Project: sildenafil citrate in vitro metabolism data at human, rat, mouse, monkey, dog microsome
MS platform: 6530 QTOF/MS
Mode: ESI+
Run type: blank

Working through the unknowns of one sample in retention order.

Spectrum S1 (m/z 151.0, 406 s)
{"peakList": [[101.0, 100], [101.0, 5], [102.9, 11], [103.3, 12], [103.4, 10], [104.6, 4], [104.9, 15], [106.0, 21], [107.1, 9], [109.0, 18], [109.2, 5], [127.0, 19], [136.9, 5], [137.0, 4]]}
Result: Likely inorganic or metal-containing ion. A better scan would help confirm this. (p = 0.73)

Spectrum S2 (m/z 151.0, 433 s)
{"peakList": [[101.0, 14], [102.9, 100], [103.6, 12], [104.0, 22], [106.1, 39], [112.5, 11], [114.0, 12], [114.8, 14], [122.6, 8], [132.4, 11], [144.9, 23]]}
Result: Likely inorganic or metal-containing ion. A better scan would help confirm this. (p = 0.76)

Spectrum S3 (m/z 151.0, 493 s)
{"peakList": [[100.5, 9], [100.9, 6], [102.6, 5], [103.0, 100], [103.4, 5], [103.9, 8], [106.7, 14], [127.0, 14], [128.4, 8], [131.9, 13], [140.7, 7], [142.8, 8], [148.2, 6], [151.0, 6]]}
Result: Likely inorganic or metal-containing ion. A better scan would help confirm this. (p = 0.78)

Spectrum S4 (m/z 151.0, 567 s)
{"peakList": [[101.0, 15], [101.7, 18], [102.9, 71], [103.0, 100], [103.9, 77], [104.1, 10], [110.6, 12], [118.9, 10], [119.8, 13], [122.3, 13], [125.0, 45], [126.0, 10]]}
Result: Likely inorganic or metal-containing ion. A better scan would help confirm this. (p = 0.75)

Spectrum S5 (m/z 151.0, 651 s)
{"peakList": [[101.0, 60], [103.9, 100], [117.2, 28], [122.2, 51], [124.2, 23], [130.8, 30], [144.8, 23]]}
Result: Likely inorganic or metal-containing ion. A better scan would help confirm this. (p = 0.78)

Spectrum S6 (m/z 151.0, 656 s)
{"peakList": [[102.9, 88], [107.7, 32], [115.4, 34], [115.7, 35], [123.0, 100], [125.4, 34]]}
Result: Likely inorganic or metal-containing ion. A better scan would help confirm this. (p = 0.77)

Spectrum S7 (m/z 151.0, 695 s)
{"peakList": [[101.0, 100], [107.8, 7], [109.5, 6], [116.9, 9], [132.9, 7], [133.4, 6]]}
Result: Likely inorganic or metal-containing ion. A better scan would help confirm this. (p = 0.75)

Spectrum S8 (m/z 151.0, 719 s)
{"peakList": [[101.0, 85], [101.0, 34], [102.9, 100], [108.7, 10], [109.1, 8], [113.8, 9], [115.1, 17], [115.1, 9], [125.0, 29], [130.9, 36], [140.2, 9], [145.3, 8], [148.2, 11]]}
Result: Likely inorganic or metal-containing ion. A better scan would help confirm this. (p = 0.75)

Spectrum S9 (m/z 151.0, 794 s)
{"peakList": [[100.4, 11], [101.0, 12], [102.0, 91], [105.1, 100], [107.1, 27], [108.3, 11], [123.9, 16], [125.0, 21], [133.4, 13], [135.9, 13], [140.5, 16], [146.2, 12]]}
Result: Likely inorganic or metal-containing ion. A better scan would help confirm this. (p = 0.77)

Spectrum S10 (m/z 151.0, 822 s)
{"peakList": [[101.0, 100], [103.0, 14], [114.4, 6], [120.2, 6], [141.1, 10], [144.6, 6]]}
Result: Likely inorganic or metal-containing ion. A better scan would help confirm this. (p = 0.75)

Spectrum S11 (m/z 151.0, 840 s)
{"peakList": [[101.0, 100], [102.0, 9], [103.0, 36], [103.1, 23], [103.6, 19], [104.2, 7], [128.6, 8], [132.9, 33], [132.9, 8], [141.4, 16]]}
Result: Likely inorganic or metal-containing ion. A better scan would help confirm this. (p = 0.76)

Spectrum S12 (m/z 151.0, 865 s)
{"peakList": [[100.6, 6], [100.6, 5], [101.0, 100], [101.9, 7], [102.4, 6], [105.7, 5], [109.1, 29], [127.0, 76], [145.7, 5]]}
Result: Likely inorganic or metal-containing ion. A better scan would help confirm this. (p = 0.75)

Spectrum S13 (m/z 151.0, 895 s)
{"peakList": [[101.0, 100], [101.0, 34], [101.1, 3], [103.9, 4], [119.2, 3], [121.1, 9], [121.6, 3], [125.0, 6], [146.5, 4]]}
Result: Likely inorganic or metal-containing ion. A better scan would help confirm this. (p = 0.73)

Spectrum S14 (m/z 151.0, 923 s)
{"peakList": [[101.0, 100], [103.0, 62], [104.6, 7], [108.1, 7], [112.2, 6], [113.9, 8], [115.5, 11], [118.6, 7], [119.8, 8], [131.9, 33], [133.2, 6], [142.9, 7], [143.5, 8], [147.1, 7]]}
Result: Likely inorganic or metal-containing ion. A better scan would help confirm this. (p = 0.77)

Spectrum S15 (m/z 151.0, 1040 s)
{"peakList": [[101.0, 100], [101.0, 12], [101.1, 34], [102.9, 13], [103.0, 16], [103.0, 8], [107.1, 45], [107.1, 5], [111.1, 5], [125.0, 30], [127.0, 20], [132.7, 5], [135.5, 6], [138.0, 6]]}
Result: Likely inorganic or metal-containing ion. A better scan would help confirm this. (p = 0.75)

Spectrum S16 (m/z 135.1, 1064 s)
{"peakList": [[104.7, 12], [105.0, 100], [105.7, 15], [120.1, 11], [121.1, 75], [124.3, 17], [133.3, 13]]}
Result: Best ion formula, uncertain: C6H15O3+. A better scan would help confirm this.

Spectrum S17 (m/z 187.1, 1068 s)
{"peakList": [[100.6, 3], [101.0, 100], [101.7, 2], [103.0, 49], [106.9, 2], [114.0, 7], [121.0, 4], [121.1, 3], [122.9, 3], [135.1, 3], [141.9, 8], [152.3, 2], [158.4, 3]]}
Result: Likely inorganic or metal-containing ion. A better scan would help confirm this. (p = 0.74)

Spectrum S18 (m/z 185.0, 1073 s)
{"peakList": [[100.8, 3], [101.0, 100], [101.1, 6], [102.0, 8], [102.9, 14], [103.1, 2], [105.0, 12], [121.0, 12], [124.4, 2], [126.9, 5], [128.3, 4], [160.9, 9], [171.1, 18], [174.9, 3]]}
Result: Likely inorganic or metal-containing ion. A better scan would help confirm this. (p = 0.73)

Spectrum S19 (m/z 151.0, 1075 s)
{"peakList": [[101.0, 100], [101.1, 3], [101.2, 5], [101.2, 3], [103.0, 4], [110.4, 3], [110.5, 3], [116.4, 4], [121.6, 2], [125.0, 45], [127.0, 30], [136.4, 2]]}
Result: Likely inorganic or metal-containing ion. A better scan would help confirm this. (p = 0.74)

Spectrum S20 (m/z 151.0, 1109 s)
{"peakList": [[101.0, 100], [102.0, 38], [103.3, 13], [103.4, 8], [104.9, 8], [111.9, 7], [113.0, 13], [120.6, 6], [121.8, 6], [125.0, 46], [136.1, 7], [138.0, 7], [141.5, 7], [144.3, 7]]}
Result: Likely inorganic or metal-containing ion. A better scan would help confirm this. (p = 0.74)

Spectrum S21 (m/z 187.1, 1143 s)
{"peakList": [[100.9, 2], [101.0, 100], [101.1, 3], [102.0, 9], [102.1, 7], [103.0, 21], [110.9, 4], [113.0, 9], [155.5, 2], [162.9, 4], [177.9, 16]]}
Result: Likely inorganic or metal-containing ion. A better scan would help confirm this. (p = 0.75)

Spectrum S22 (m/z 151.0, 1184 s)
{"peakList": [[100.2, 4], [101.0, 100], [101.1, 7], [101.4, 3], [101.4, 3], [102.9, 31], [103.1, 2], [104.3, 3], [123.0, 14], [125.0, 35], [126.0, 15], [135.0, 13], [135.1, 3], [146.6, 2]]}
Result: Likely inorganic or metal-containing ion. A better scan would help confirm this. (p = 0.76)

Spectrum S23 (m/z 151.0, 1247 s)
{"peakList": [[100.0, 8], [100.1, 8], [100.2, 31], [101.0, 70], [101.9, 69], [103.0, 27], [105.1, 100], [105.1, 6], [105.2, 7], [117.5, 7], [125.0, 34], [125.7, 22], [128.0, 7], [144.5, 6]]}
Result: Likely inorganic or metal-containing ion. A better scan would help confirm this. (p = 0.77)

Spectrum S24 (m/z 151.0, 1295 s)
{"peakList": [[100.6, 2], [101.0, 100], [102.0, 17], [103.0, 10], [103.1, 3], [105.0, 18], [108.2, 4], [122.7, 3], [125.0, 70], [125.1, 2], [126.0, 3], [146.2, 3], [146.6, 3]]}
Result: Likely inorganic or metal-containing ion. A better scan would help confirm this. (p = 0.78)

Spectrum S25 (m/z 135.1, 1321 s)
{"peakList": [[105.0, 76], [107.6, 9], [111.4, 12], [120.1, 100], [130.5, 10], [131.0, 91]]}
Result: Best ion formula, uncertain: C6H15O3+. A better scan would help confirm this.

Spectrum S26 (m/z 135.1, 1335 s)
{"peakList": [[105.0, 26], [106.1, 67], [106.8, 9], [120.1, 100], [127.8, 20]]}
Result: Best ion formula, uncertain: C6H15O3+. A better scan would help confirm this.

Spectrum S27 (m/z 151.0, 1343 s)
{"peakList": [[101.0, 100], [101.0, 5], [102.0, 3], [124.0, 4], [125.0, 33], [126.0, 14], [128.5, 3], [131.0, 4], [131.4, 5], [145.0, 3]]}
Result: Likely inorganic or metal-containing ion. A better scan would help confirm this. (p = 0.73)

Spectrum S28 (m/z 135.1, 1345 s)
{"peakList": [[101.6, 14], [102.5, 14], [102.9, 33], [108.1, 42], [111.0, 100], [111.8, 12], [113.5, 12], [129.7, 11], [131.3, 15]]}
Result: Best ion formula, uncertain: C6H15O3+. A better scan would help confirm this.

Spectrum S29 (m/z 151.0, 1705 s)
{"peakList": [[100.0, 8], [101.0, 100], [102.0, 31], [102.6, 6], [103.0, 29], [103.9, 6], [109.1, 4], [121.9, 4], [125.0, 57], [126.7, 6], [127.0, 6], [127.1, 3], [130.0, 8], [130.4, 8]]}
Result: Likely inorganic or metal-containing ion. A better scan would help confirm this. (p = 0.78)
